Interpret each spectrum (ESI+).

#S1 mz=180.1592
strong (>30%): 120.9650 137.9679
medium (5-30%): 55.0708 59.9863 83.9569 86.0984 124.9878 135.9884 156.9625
Likely inorganic or metal-containing ion. (p = 0.80). Eluted at 1464 s.

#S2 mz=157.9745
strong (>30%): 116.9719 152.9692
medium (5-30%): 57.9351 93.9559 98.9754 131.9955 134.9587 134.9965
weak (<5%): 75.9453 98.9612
Likely inorganic or metal-containing ion. (p = 0.80). Eluted at 1465 s.

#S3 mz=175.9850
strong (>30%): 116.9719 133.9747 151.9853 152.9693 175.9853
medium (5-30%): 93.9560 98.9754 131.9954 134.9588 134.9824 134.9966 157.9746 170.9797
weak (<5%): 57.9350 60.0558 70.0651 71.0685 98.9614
Likely inorganic or metal-containing ion. (p = 0.80). Eluted at 1465 s.

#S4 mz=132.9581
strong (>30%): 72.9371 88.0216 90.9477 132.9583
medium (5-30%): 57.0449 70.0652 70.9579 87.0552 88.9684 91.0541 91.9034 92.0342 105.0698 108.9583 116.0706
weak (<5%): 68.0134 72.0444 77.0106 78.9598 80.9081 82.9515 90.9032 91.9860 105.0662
Reads as iron adduct ion (FeC2H5O3+). (p = 0.97). Eluted at 1465 s.

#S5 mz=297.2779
strong (>30%): 55.0545 [C4H7+] 57.0702 [C4H9+] 69.0700 [C5H9+] 71.0856 [C5H11+] 81.0699 [C6H9+] 83.0855 [C6H11+] 93.0699 [C7H9+] 95.0855 [C7H11+] 97.1012 [C7H13+] 107.0855 [C8H11+] 109.1012 [C8H13+] 111.1168 [C8H15+] 121.1012 [C9H13+] 135.1168 [C10H15+] 149.1325 [C11H17+]
medium (5-30%): 59.0607 67.0543 [C5H7+] 71.0492 [C4H7O+] 79.0542 [C6H7+] 85.1011 [C6H13+] 97.0648 [C6H9O+] 111.0804 [C7H11O+] 123.1168 [C9H15+] 125.0961 [C8H13O+] 125.1325 [C9H17+] 137.1324 [C10H17+] 139.1117 [C9H15O+] 153.1273 [C10H17O+] 163.1481 [C12H19+] 177.1638 191.1793 247.2415 [C18H31+ (CH6O2 lost)] 265.2520 [C18H33O+ (CH4O lost)]
weak (<5%): 83.0492 [C5H7O+] 115.0755 [C6H11O2+] 151.1483 [C11H19+]
A weak lead: FA 18:1 methyl ester, C19H36O2, [M+H]+. (p = 0.65). Eluted at 1467 s.

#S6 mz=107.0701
strong (>30%): 89.0597 [C4H9O2+ (H2O lost)]
medium (5-30%): 91.0543
weak (<5%): 63.0442 [C2H7O2+ (C2H4O lost)] 99.9379 107.0702 [C4H11O3+ precursor]
[M+H]+ of C4H10O3, probably Diethylene glycol, OCCOCCO. Class: Organooxygen compounds. (p = 0.71). Eluted at 1469 s.
Chance of each structure for C4H10O3 [M+H]+: Diethylene glycol, OCCOCCO: 71%; not listed: 29%

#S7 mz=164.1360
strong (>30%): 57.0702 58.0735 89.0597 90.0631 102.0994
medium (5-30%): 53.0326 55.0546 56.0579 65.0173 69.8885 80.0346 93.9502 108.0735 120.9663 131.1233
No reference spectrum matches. No formula scored well. Precursor loses C4H8 to 108.0735. Eluted at 1469 s.

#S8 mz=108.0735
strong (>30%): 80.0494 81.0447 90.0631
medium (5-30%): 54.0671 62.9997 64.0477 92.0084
Tentative composition C4H11O3+. What was isolated is the M+1 isotope of that ion. Eluted at 1472 s.

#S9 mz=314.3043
strong (>30%): 57.0701 [C4H9+] 69.0699 [C5H9+] 81.0698 [C6H9+] 83.0854 [C6H11+] 95.0855 [C7H11+] 97.0648 [C6H9O+] 97.1011 [C7H13+] 121.1012 [C9H13+] 135.1167 [C10H15+] 247.2416 [C18H31+ (CH9NO2 lost)]
medium (5-30%): 50.0262 55.0545 [C4H7+] 61.9143 67.0543 [C5H7+] 71.0855 [C5H11+] 72.9808 73.0649 [C4H9O+] 75.9631 79.0540 [C6H7+] 85.1011 [C6H13+] 89.1081 93.0700 [C7H9+] 100.1081 107.0855 [C8H11+] 109.1013 [C8H13+] 111.0804 [C7H11O+] 118.1013 125.0960 [C8H13O+] 137.1326 [C10H17+] 143.8403 163.1485 [C12H19+] 219.9167 236.8503 249.3064 300.8725
Ion formula C19H40NO2+; adduct and structure open. Class: Fatty Acyls. (p = 1.00). Eluted at 1474 s.

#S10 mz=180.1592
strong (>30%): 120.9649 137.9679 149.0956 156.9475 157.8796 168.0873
Likely inorganic or metal-containing ion. A better scan would help confirm this. (p = 0.78). Eluted at 1486 s.

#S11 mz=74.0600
strong (>30%): 74.0601 [C3H8NO+ precursor]
medium (5-30%): 56.0498 [C3H6N+ (H2O lost)] 57.0338 [C3H5O+ (NH3 lost)]
weak (<5%): 59.0368
Likely formula C3H7NO ([M+H]+, ion C3H8NO+). (p = 0.98). Eluted at 1489 s.
Chance of each structure for C3H7NO [M+H]+: Propanamide, CCC(N)=O: 37%; Aminoacetone, CC(=O)CN: 20%; not listed: 43%

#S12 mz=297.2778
strong (>30%): 55.0546 [C4H7+] 57.0702 [C4H9+] 67.0544 [C5H7+] 69.0700 [C5H9+] 71.0856 [C5H11+] 81.0699 [C6H9+] 83.0855 [C6H11+] 93.0699 [C7H9+] 95.0855 [C7H11+] 97.0648 [C6H9O+] 97.1012 [C7H13+] 107.0855 [C8H11+] 109.1012 [C8H13+] 111.1168 [C8H15+] 121.1012 [C9H13+] 135.1168 [C10H15+] 149.1325 [C11H17+]
medium (5-30%): 59.0607 79.0542 [C6H7+] 83.0492 [C5H7O+] 85.1012 [C6H13+] 111.0805 [C7H11O+] 123.1168 [C9H15+] 125.0962 [C8H13O+] 125.1326 [C9H17+] 137.1326 [C10H17+] 139.1119 [C9H15O+] 151.1481 [C11H19+] 153.1275 [C10H17O+] 163.1481 [C12H19+] 167.1432 [C11H19O+] 177.1638 191.1797 247.2418 [C18H31+ (CH6O2 lost)] 265.2522 [C18H33O+ (CH4O lost)]
weak (<5%): 165.1639 [C12H21+]
A weak lead: FA 18:1 methyl ester, C19H36O2, [M+H]+. (p = 0.65). Eluted at 1489 s.

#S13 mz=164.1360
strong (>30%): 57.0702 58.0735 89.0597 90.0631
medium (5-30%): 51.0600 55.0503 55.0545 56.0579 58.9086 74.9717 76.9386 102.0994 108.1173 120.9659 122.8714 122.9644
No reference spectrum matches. No formula scored well. Eluted at 1491 s.

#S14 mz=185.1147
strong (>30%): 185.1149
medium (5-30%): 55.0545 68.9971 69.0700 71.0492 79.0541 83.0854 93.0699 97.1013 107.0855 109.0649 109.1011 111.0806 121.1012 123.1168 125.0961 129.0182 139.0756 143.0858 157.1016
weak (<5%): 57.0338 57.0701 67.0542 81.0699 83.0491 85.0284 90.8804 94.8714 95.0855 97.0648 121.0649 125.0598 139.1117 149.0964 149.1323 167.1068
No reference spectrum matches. Formula candidates: C8H18NaO3+, score 0.29. Small ions: 139.0756 C8H11O2+, 125.0598 C7H9O2+, 111.0806 C7H11O+, 109.0649 C7H9O+, 57.0701 C4H9+. Eluted at 1491 s.

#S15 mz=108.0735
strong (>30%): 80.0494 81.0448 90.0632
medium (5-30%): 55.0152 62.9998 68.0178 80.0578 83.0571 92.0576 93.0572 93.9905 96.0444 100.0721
Tentative composition C4H11O3+. What was isolated is the M+1 isotope of that ion. Eluted at 1494 s.

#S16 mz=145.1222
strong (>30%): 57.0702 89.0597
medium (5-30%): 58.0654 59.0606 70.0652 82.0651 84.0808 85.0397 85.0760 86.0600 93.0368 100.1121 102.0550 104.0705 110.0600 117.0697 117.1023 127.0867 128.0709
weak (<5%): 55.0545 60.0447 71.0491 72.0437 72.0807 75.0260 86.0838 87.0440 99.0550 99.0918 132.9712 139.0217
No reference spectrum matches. No formula scored well. Precursor loses C4H8 to 89.0597. Small ions: 117.1023 C5H13N2O+, 100.1121 C6H14N+, 89.0597 C4H9O2+, 86.0600 C4H8NO+, 85.0760 C4H9N2+, 84.0808 C5H10N+, 70.0652 C4H8N+, 57.0702 C4H9+. Eluted at 1494 s.

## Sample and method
Organism or sample type: Mus musculus
Acquired on: Thermo Exactive Plus Orbitrap
Run details: genotype: wild type; method: HILIC, positive mode; time: 9 h; treatment: medium control (no LPS, complete medium); material: bone marrow-derived macrophages; chromatography: HILIC; XBridge BEH Amide (150 x 2.1mm, 2.5um)
Title: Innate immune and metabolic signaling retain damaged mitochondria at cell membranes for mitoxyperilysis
